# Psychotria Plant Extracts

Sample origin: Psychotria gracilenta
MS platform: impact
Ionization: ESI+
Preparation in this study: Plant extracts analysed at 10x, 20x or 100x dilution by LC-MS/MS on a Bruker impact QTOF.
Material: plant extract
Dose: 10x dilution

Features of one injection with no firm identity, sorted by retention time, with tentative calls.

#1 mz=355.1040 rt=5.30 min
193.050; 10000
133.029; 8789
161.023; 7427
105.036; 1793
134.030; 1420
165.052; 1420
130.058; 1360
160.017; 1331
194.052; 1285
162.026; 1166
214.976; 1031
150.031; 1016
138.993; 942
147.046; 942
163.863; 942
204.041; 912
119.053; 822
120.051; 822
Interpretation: Ion C16H19O9+, likely [M+H]+ of C16H18O9; structure open.
Fragment ions: 133.029 C8H5O2+ | 150.031 C8H6O3+• | 161.023 C9H5O3+ | 193.050 C10H9O4+

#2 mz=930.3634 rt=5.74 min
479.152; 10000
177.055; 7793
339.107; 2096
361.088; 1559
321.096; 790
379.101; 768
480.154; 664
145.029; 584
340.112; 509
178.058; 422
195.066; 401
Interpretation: Best ion formula, uncertain: C42H60NO22+. This ion alone may not settle the call.
Fragment ions: 145.029 C9H5O2+ | 177.055 C10H9O3+ | 195.066 C10H11O4+ | 321.096 C16H17O7+ | 339.107 C16H19O8+ | 479.152 C33H21NO3+•

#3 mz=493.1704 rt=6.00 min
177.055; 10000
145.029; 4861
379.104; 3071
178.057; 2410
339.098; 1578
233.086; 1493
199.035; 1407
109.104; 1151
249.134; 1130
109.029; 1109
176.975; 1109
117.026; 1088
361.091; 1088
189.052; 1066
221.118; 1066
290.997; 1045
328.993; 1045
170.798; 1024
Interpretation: Best ion formula, uncertain: C24H29O11+.
Fragment ions: 109.029 C6H5O2+ | 145.029 C9H5O2+ | 177.055 C10H9O3+ | 221.118 C13H17O3+ | 249.134 C11H21O6+ | 361.091 C18H17O8+

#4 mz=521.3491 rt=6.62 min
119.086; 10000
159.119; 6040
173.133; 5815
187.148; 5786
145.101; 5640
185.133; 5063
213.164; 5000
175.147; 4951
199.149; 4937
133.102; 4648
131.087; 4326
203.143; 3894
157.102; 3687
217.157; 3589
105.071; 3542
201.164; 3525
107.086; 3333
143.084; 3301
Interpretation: Ion C30H49O7+, likely [M+H]+ of C30H48O7; structure open. Class: Prenol lipids.
Fragment ions: 107.086 C8H11+ | 119.086 C9H11+ | 133.102 C10H13+ | 145.101 C11H13+ | 173.133 C13H17+ | 175.147 C13H19+ | 185.133 C14H17+ | 187.148 C14H19+ | 201.164 C15H21+ | 203.143 C14H19O+ | 213.164 C16H21+

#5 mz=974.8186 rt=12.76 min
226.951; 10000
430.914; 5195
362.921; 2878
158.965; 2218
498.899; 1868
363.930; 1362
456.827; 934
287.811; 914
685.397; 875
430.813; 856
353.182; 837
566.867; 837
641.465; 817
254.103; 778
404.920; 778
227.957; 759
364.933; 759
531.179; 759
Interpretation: Best ion formula, uncertain: C63H108NO6+. Much of the strong signal is not assigned to this ion.

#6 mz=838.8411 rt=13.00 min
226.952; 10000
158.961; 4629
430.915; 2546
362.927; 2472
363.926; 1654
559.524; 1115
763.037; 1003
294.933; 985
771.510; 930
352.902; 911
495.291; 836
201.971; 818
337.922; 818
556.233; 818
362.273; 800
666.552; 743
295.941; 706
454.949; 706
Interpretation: Probably not a sample metabolite as such: salt cluster ion, C12H8O20F6Na11+. This scan alone may not settle the call.

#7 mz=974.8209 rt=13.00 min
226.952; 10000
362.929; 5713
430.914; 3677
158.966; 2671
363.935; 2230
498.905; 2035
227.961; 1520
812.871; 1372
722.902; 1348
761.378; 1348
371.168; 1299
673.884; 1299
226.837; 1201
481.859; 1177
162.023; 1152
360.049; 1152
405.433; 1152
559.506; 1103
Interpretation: Best ion formula, uncertain: C63H108NO6+. Much of the strong signal is not assigned to this ion.

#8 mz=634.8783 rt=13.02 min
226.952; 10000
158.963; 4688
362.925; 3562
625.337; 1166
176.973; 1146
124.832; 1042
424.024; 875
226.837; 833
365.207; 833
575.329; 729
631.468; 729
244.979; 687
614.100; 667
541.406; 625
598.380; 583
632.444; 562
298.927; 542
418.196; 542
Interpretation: Reads as inorganic or metal-containing ion.

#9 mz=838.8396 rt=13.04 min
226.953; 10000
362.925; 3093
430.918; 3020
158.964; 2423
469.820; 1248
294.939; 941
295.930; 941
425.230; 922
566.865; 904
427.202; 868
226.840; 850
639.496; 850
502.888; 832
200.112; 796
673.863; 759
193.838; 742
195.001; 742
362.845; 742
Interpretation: Probably not a sample metabolite as such: salt cluster ion, C12H8O20F6Na11+. This scan alone may not settle the call.

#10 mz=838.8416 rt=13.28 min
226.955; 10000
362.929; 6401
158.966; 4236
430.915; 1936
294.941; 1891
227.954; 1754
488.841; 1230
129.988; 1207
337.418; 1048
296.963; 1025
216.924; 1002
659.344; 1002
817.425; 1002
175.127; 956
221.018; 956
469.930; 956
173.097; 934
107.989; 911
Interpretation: Probably not a sample metabolite as such: salt cluster ion, C12H8O20F6Na11+. This scan alone may not settle the call.

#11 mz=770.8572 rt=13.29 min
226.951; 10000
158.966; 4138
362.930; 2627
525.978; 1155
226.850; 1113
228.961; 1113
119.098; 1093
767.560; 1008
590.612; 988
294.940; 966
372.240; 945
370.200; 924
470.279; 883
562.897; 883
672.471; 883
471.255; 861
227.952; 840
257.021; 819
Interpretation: Probably not a sample metabolite as such: salt cluster ion, C11H7O18F6Na10+. This scan alone may not settle the call.

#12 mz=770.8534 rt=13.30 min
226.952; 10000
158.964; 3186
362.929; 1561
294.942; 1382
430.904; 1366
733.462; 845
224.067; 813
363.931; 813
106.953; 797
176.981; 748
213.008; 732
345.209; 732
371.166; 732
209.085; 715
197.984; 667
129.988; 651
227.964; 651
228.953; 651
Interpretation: Probably not a sample metabolite as such: salt cluster ion, C11H7O18F6Na10+. This scan alone may not settle the call.

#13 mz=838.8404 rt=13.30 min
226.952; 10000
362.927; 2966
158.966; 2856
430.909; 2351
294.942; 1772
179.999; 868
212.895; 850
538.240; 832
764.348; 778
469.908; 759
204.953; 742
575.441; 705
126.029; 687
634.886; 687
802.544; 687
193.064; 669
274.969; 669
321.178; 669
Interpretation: Probably not a sample metabolite as such: salt cluster ion, C12H8O20F6Na11+. This scan alone may not settle the call.

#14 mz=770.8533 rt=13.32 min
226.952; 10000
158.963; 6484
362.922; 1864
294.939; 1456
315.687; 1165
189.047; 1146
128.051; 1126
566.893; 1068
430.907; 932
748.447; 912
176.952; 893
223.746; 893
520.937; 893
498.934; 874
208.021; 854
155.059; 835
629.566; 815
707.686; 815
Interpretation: Probably not a sample metabolite as such: salt cluster ion, C11H7O18F6Na10+. This scan alone may not settle the call.

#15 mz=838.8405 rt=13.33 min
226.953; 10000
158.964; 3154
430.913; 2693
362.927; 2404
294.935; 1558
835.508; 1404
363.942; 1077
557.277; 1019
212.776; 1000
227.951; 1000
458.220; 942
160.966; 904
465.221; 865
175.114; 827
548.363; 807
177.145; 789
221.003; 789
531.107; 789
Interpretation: Probably not a sample metabolite as such: salt cluster ion, C12H8O20F6Na11+. This scan alone may not settle the call.

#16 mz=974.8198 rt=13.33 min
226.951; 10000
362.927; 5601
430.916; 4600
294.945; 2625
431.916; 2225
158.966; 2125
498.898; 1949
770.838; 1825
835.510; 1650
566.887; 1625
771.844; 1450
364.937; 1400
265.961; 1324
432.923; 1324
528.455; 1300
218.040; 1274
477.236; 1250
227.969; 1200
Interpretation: Best ion formula, uncertain: C63H108NO6+. Much of the strong signal is not assigned to this ion.

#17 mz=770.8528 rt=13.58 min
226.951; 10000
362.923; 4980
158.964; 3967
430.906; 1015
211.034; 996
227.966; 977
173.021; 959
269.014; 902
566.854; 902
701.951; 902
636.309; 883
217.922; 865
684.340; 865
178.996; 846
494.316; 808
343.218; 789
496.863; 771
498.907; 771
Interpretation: Probably not a sample metabolite as such: salt cluster ion, C11H7O18F6Na10+. This scan alone may not settle the call.

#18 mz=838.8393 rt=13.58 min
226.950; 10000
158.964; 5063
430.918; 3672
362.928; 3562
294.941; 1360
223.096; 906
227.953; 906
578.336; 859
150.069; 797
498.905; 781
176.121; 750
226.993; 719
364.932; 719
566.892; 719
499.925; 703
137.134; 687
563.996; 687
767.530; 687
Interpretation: Probably not a sample metabolite as such: salt cluster ion, C12H12O24Na13+.

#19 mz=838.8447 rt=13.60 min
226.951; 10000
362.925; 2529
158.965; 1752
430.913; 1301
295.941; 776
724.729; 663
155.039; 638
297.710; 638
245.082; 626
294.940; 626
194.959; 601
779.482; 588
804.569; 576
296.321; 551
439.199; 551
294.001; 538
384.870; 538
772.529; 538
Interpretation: Probably not a sample metabolite as such: salt cluster ion, C12H12O24Na13+. This scan alone may not settle the call.

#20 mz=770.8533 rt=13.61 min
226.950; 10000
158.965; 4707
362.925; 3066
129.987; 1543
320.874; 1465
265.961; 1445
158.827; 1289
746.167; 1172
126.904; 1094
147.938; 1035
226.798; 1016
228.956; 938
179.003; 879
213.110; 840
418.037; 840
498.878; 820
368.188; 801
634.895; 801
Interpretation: Probably not a sample metabolite as such: salt cluster ion, C11H7O18F6Na10+. This scan alone may not settle the call.

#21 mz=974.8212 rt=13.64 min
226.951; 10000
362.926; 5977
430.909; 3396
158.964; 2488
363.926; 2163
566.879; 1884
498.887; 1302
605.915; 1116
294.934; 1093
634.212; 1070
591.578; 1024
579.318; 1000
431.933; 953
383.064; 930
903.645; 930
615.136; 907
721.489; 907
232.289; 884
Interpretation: Best ion formula, uncertain: C63H108NO6+. This scan alone may not settle the call. Much of the strong signal is not assigned to this ion.

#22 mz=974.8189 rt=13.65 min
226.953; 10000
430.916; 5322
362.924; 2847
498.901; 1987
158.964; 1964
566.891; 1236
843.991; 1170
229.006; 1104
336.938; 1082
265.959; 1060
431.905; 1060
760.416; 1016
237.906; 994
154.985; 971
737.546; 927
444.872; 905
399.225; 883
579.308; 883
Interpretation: Best ion formula, uncertain: C63H108NO6+. This scan alone may not settle the call. Much of the strong signal is not assigned to this ion.

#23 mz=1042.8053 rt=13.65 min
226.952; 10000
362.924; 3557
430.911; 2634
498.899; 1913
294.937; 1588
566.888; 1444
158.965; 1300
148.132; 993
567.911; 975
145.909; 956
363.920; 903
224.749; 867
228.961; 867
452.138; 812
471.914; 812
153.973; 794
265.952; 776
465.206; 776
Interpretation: Best ion formula, uncertain: C64H109NNaO8+. This ion alone may not settle the call. Much of the strong signal is not assigned to this ion.

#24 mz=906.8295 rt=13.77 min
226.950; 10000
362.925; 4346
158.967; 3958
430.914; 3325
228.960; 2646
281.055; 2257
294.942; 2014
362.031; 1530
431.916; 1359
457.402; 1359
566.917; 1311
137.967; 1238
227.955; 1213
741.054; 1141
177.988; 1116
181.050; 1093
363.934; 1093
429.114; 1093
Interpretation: Probably not a sample metabolite as such: salt cluster ion, C13H13O26Na14+. This scan alone may not settle the call.

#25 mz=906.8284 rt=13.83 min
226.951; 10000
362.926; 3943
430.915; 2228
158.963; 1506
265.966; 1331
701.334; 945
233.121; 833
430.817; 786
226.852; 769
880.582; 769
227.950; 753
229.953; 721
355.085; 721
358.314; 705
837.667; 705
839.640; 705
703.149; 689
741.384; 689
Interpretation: Probably not a sample metabolite as such: salt cluster ion, C13H13O26Na14+. This scan alone may not settle the call.
